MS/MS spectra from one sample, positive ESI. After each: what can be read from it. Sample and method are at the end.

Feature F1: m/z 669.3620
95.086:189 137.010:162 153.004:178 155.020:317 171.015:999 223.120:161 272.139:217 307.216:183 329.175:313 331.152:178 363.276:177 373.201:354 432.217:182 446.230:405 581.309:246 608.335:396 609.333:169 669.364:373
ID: By mass alone: 95.086 C7H11+. It comes off at 248 s.

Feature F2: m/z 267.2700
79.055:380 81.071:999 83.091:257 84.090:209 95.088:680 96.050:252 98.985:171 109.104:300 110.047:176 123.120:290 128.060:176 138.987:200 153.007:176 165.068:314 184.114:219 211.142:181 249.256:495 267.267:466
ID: Ion formula probably C18H35O+. Much of the strong signal is not assigned to this ion. It comes off at 251 s.

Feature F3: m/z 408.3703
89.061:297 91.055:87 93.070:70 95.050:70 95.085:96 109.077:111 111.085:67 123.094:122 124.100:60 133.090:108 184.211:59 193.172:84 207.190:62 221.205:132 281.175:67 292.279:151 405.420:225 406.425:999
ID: By mass alone: 109.077 C6H9N2+, 91.055 C7H7+, 89.061 C4H9O2+. Often a marker: 89.061 (polyethylene glycol unit); isomers are possible. It comes off at 252 s.

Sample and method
Mass spectrometer: maXis
Study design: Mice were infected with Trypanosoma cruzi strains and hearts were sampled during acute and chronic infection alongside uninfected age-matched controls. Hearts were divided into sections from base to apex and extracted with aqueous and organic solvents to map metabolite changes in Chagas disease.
Run type: blank
Data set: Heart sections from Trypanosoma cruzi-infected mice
